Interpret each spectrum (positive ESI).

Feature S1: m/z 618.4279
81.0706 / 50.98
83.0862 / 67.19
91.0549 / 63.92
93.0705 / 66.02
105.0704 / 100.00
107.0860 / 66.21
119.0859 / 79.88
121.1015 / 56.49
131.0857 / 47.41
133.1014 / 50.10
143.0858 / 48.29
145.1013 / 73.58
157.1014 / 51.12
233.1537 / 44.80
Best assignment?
Small ions: 157.1014 C12H13+, 145.1013 C11H13+, 143.0858 C11H11+, 133.1014 C10H13+, 131.0857 C10H11+, 121.1015 C9H13+, 119.0859 C9H11+, 107.0860 C8H11+, 105.0704 C8H9+, 93.0705 C7H9+, 91.0549 C7H7+. Ranked ion formulas (unconfirmed): C36H61NO5P+ (score 0.08, explains 85%). Collision energy 27.5.

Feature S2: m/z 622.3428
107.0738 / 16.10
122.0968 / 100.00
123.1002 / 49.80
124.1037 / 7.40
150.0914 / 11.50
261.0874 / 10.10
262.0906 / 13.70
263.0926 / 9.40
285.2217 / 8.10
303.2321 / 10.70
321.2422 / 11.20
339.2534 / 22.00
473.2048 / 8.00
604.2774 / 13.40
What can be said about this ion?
Small ions: 150.0914 C9H12NO+, 122.0968 C8H12N+. Collision energy 27.5.

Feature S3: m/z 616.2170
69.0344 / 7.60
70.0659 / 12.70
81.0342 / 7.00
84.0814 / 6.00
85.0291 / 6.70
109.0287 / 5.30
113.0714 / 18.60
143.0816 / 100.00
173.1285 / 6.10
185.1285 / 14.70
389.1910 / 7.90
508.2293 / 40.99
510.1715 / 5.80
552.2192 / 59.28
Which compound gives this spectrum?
Small ions: 173.1285 C8H17N2O2+, 143.0816 C6H11N2O2+, 113.0714 C5H9N2O+, 109.0287 C6H5O2+, 85.0291 C4H5O2+, 84.0814 C5H10N+, 81.0342 C5H5O+. Collision energy 27.5.

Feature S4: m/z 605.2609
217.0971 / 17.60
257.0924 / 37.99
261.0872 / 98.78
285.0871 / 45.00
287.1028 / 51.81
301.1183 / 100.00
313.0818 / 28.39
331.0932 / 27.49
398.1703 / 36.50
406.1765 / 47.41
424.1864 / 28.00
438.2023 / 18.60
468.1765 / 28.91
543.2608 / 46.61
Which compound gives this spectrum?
Unknown. Collision energy 27.5.

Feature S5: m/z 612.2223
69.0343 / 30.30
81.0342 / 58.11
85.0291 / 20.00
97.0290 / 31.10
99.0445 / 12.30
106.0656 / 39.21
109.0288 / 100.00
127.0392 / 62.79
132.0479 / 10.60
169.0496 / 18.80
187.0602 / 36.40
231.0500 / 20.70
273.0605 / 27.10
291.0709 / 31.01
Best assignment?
Small ions: 127.0392 C6H7O3+, 109.0288 C6H5O2+, 106.0656 C7H8N+, 99.0445 C5H7O2+, 97.0290 C5H5O2+, 85.0291 C4H5O2+, 81.0342 C5H5O+. Ranked ion formulas (unconfirmed): C35H34NO9+ (score 0.39, explains 84%). Collision energy 27.5.

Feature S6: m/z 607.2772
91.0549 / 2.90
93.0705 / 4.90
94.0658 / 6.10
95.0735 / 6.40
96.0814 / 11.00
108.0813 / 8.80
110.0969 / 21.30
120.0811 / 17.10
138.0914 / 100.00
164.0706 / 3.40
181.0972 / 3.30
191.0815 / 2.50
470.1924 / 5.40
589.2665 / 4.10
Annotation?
Small ions: 138.0914 C8H12NO+, 120.0811 C8H10N+, 110.0969 C7H12N+, 108.0813 C7H10N+, 96.0814 C6H10N+, 94.0658 C6H8N+. Ranked ion formulas (unconfirmed): C32H39N4O8+ (score 0.11, explains 100%). Collision energy 27.5.

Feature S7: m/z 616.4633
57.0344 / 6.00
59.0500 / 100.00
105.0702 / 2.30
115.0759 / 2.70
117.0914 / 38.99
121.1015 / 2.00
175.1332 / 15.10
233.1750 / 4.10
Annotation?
[M+NH4]+ of C30H62O11, probably PPG (10), CC(O)COC(C)COC(C)COC(C)COC(C)COC(C)COC(C)COC(C)COC(C)COC(C)CO. Likely class: Organooxygen compounds. Confidence 0.81. Collision energy 27.5.
Possible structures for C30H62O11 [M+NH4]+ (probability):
PPG (10), CC(O)COC(C)COC(C)COC(C)COC(C)COC(C)COC(C)COC(C)COC(C)COC(C)CO 81%
CC(O)COC(C)COC(C)COC(C)COC(C)COCC(C)OCC(C)OCC(C)OCC(C)OCC(C)O 6%
something else 13%
Peak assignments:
57.0344 = C3H5O+
59.0500 = C3H7O+
117.0914 = C6H13O2+
175.1332 = C9H19O3+
233.1750 = C12H25O4+

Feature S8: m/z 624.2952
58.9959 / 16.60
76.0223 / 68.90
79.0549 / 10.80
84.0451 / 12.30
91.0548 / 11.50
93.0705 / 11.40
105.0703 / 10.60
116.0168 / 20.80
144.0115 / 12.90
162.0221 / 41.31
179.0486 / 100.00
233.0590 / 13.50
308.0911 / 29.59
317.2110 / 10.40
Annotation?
Likely formula C30H45N3O9S ([M+H]+, ion C30H46N3O9S+). Likely class: Carboxylic acids and derivatives. Confidence 0.84. Collision energy 27.5.
Peak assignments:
58.9959 = C2H3S+
76.0223 = C2H6NS+
79.0549 = C6H7+
84.0451 = C4H6NO+
91.0548 = C7H7+
93.0705 = C7H9+
105.0703 = C8H9+
116.0168 = C4H6NOS+
144.0115 = C5H6NO2S+
162.0221 = C5H8NO3S+
179.0486 = C5H11N2O3S+
308.0911 = C10H18N3O6S+
317.2110 = C20H29O3+

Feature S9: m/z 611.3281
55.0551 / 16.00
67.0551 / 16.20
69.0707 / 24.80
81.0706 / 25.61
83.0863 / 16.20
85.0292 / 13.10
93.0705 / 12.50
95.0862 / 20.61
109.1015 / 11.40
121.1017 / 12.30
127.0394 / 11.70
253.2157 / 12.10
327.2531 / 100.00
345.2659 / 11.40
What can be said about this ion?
Small ions: 127.0394 C6H7O3+, 121.1017 C9H13+, 109.1015 C8H13+, 95.0862 C7H11+, 93.0705 C7H9+. Collision energy 27.5.

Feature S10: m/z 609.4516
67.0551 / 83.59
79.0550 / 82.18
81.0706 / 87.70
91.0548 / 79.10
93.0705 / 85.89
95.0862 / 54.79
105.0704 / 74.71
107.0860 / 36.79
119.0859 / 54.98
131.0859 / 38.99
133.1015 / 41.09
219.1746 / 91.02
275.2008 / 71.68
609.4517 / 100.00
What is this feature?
Ion formula probably C39H61O5+. Collision energy 27.5.
Peak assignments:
67.0551 = C5H7+
79.0550 = C6H7+
81.0706 = C6H9+
91.0548 = C7H7+
93.0705 = C7H9+
95.0862 = C7H11+
105.0704 = C8H9+
107.0860 = C8H11+
119.0859 = C9H11+
131.0859 = C10H11+
133.1015 = C10H13+
219.1746 = C15H23O+
275.2008 = C18H27O2+
609.4517 = precursor

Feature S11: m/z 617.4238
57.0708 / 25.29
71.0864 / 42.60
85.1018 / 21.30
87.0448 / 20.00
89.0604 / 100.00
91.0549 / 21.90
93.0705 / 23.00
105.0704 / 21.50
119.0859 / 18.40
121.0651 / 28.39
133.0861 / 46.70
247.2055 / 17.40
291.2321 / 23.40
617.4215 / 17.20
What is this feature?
Small ions: 133.0861 C6H13O3+, 121.0651 C8H9O+, 119.0859 C9H11+, 105.0704 C8H9+, 93.0705 C7H9+, 91.0549 C7H7+, 89.0604 C4H9O2+, 85.1018 C6H13+. Collision energy 27.5.

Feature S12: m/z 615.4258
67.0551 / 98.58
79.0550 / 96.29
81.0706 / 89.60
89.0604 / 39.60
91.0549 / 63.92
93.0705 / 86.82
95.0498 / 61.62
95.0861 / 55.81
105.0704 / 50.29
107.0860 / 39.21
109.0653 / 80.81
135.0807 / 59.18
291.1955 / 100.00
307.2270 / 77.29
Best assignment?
Small ions: 135.0807 C9H11O+, 109.0653 C7H9O+, 107.0860 C8H11+, 105.0704 C8H9+, 95.0861 C7H11+, 95.0498 C6H7O+, 93.0705 C7H9+, 91.0549 C7H7+, 89.0604 C4H9O2+. Collision energy 27.5.

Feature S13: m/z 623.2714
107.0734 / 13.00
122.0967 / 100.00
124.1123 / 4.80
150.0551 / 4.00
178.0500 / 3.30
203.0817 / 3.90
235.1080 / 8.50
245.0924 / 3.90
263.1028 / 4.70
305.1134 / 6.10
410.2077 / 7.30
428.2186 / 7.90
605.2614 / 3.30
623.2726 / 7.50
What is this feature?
Small ions: 122.0967 C8H12N+. Ranked ion formulas (unconfirmed): C32H39N4O9+ (score 0.28, explains 100%). Collision energy 27.5.

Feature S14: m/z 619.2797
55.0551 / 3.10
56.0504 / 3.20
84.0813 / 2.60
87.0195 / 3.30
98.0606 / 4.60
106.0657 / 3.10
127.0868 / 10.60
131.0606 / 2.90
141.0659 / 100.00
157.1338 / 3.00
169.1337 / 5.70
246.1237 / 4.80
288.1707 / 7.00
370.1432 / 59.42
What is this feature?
Small ions: 169.1337 C9H17N2O+, 141.0659 C6H9N2O2+, 127.0868 C6H11N2O+. Ranked ion formulas (unconfirmed): C30H43N4O8S+ (score 0.08, explains 90%). Collision energy 27.5.

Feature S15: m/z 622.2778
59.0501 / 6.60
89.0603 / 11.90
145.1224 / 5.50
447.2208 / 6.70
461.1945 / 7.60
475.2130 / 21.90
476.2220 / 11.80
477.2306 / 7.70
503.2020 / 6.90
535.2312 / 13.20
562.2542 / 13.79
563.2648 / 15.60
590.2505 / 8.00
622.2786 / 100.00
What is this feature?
Precursor loses C6H10O4 to 476.2220. Small ions: 145.1224 C8H17O2+, 89.0603 C4H9O2+. Collision energy 27.5.

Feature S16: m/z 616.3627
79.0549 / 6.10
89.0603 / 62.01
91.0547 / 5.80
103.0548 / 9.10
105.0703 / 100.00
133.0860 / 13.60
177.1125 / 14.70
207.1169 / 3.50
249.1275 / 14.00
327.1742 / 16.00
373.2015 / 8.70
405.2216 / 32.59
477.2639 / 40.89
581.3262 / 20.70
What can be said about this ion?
Precursor loses H2O + NH3 to 581.3262. Small ions: 133.0860 C6H13O3+, 105.0703 C8H9+, 103.0548 C8H7+, 91.0547 C7H7+, 89.0603 C4H9O2+, 79.0549 C6H7+. Collision energy 27.5.

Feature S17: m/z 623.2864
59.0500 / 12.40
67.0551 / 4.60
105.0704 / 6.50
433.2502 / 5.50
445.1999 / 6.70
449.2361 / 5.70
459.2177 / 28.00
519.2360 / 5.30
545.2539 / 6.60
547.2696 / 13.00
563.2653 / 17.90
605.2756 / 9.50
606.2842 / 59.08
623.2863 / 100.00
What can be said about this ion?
Likely formula C36H38N4O6 ([M+H]+, ion C36H39N4O6+). Likely class: Tetrapyrroles and derivatives. Confidence 0.84. Collision energy 27.5.
Possible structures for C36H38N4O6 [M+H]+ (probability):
CCC1=C(C)C(=O)NC1=Cc1[nH]c(C#CC#Cc2[nH]c(C=C3NC(=O)C(C)=C3CC)c(C)c2CCC(=O)O)c(CCC(=O)O)c1C 12%
C=Cc1c(C)c2cc3nc(c(CC(=O)OC)c4nc(cc5[nH]c(cc1[nH]2)c(C)c5CC)C(C)=C4C(=O)O)C(=CCC(=O)OC)C3C 6%
C=Cc1c(C)c2cc3nc(cc4nc(cc5[nH]c(cc1[nH]2)c(C)c5C(C)OC(C)=O)C(C)=C4CCC(=O)O)C(CCC(=O)O)=C3C 6%
something else 76%
Peak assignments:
59.0500 = C3H7O+
67.0551 = C5H7+
105.0704 = C8H9+
433.2502 = C27H33N2O3+
445.1999 = C26H27N3O4+•
545.2539 = C31H35N3O6+•
563.2653 = C34H35N4O4+ (C2H4O2 lost)
605.2756 = C36H37N4O5+ (H2O lost)
606.2842 = C36H38N4O5+•
623.2863 = precursor

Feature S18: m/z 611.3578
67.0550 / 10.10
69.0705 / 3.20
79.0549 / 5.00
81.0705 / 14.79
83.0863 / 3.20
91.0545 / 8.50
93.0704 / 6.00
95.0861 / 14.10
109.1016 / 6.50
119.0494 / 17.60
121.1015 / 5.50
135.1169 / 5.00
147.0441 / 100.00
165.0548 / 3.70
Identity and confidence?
Ion formula probably C36H51O8+. Confidence 0.83. Collision energy 27.5.
Peak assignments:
67.0550 = C5H7+
79.0549 = C6H7+
81.0705 = C6H9+
91.0545 = C7H7+
93.0704 = C7H9+
95.0861 = C7H11+
109.1016 = C8H13+
119.0494 = C8H7O+
121.1015 = C9H13+
135.1169 = C10H15+
147.0441 = C9H7O2+

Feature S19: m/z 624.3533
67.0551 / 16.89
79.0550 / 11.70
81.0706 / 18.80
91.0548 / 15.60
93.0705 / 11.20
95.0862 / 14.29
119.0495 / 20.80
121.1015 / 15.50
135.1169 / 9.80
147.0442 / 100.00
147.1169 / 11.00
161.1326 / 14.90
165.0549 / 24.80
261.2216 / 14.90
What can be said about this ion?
Likely formula C36H46O8 ([M+NH4]+, ion C36H50NO8+). Confidence 0.80. Collision energy 27.5.
Peak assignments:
67.0551 = C5H7+
79.0550 = C6H7+
81.0706 = C6H9+
91.0548 = C7H7+
93.0705 = C7H9+
95.0862 = C7H11+
119.0495 = C8H7O+
121.1015 = C9H13+
135.1169 = C10H15+
147.0442 = C9H7O2+
147.1169 = C11H15+
161.1326 = C12H17+
165.0549 = C9H9O3+
261.2216 = C18H29O+

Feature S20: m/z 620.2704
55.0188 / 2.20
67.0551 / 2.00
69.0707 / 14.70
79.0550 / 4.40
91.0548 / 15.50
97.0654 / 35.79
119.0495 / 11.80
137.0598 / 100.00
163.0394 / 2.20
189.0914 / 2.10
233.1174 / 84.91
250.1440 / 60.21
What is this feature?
Ion formula probably C31H42NO12+. Confidence 0.66. Collision energy 27.5.
Peak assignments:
69.0707 = C5H9+
79.0550 = C6H7+
91.0548 = C7H7+
97.0654 = C6H9O+
119.0495 = C8H7O+
137.0598 = C8H9O2+
233.1174 = C14H17O3+
250.1440 = C14H20NO3+

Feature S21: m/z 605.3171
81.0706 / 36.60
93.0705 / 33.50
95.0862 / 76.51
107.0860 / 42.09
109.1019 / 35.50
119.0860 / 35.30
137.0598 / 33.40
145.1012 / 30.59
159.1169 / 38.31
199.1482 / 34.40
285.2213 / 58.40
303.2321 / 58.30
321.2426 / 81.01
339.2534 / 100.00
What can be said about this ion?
Ion formula probably C29H49O13+. Confidence 0.63. Collision energy 27.5.
Peak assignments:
81.0706 = C6H9+
93.0705 = C7H9+
95.0862 = C7H11+
107.0860 = C8H11+
109.1019 = C8H13+
119.0860 = C9H11+
137.0598 = C8H9O2+
145.1012 = C11H13+
159.1169 = C12H15+
199.1482 = C15H19+
285.2213 = C20H29O+
303.2321 = C20H31O2+
321.2426 = C20H33O3+
339.2534 = C20H35O4+

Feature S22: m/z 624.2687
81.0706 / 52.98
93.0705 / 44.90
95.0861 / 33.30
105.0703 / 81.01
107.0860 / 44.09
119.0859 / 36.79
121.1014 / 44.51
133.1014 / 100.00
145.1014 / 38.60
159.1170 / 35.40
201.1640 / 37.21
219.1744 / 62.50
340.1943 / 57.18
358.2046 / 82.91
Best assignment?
Small ions: 159.1170 C12H15+, 145.1014 C11H13+, 133.1014 C10H13+, 121.1014 C9H13+, 119.0859 C9H11+, 107.0860 C8H11+, 105.0703 C8H9+, 95.0861 C7H11+, 93.0705 C7H9+. Collision energy 27.5.

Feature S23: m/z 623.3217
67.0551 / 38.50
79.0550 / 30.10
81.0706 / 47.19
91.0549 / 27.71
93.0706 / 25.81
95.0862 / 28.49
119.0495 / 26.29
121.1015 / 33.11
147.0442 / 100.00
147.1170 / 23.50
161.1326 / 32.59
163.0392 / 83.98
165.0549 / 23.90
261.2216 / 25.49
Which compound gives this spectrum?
Small ions: 161.1326 C12H17+, 147.1170 C11H15+, 121.1015 C9H13+, 95.0862 C7H11+, 93.0706 C7H9+, 91.0549 C7H7+. Collision energy 27.5.

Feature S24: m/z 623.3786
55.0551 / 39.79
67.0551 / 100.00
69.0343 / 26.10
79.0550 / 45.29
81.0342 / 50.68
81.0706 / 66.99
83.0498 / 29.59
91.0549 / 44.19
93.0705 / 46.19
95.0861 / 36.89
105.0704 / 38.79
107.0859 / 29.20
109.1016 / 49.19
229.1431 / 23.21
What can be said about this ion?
Ion formula probably C34H55O10+. Confidence 0.56. Collision energy 27.5.
Peak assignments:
55.0551 = C4H7+
67.0551 = C5H7+
69.0343 = C4H5O+
79.0550 = C6H7+
81.0342 = C5H5O+
81.0706 = C6H9+
83.0498 = C5H7O+
91.0549 = C7H7+
93.0705 = C7H9+
95.0861 = C7H11+
105.0704 = C8H9+
107.0859 = C8H11+
109.1016 = C8H13+
229.1431 = C12H21O4+

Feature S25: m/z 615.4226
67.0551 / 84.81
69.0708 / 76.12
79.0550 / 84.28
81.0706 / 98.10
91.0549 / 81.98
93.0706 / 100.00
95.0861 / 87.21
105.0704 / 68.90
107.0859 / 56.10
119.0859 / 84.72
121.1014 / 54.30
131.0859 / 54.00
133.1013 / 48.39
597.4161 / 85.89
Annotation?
Small ions: 133.1013 C10H13+, 131.0859 C10H11+, 121.1014 C9H13+, 119.0859 C9H11+, 107.0859 C8H11+, 105.0704 C8H9+, 95.0861 C7H11+, 93.0706 C7H9+, 91.0549 C7H7+. Collision energy 27.5.

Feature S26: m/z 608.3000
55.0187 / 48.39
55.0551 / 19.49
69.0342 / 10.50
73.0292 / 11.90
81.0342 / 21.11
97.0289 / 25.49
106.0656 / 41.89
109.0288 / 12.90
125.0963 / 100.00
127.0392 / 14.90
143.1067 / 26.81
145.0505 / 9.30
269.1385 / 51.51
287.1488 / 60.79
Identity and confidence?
Small ions: 143.1067 C8H15O2+, 127.0392 C6H7O3+, 125.0963 C8H13O+, 109.0288 C6H5O2+, 106.0656 C7H8N+, 97.0289 C5H5O2+. Ranked ion formulas (unconfirmed): C38H42NO6+ (score 0.32, explains 66%); C30H46N3O8S+ (score 0.16, explains 69%); C31H47NO9P+ (score 0.11, explains 71%). Collision energy 27.5.

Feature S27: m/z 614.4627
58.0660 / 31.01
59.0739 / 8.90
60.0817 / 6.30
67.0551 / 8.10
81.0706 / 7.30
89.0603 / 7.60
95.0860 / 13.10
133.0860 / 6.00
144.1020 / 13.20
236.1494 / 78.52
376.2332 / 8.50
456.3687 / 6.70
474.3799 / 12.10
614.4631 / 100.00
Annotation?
Ion formula probably C34H64NO8+. Confidence 0.85. Collision energy 27.5.
Peak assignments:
58.0660 = C3H8N+
60.0817 = C3H10N+
67.0551 = C5H7+
81.0706 = C6H9+
95.0860 = C7H11+
144.1020 = C7H14NO2+
236.1494 = C10H22NO5+
376.2332 = C18H34NO7+
456.3687 = C26H50NO5+
474.3799 = C26H52NO6+
614.4631 = precursor

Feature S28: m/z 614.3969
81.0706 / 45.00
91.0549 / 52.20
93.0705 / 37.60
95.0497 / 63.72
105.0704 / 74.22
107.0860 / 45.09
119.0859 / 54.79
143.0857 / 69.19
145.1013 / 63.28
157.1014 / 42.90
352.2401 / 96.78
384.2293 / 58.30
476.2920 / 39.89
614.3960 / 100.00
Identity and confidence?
Small ions: 157.1014 C12H13+, 145.1013 C11H13+, 143.0857 C11H11+, 119.0859 C9H11+, 107.0860 C8H11+, 105.0704 C8H9+, 95.0497 C6H7O+, 93.0705 C7H9+, 91.0549 C7H7+. Ranked ion formulas (unconfirmed): C36H57NO5P+ (score 0.12, explains 95%). Collision energy 27.5.

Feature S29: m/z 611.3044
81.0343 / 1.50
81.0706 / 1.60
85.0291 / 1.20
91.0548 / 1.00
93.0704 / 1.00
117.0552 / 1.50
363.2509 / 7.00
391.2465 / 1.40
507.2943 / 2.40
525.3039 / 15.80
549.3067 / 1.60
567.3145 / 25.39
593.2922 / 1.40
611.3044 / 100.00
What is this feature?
Likely formula C29H48O12 ([M+Na]+, ion C29H48NaO12+). Confidence 0.88. Collision energy 27.5.
Peak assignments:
81.0343 = C5H5O+
81.0706 = C6H9+
85.0291 = C4H5O2+
117.0552 = C5H9O3+
363.2509 = C20H36NaO4+
391.2465 = C21H36NaO5+
507.2943 = C26H44NaO8+
525.3039 = C26H46NaO9+ (C3H2O3 lost)
567.3145 = C28H48NaO10+ (CO2 lost)
611.3044 = precursor

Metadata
Source given for the study: Adiantum capillus-veneris
MS platform: Q Exactive
Project: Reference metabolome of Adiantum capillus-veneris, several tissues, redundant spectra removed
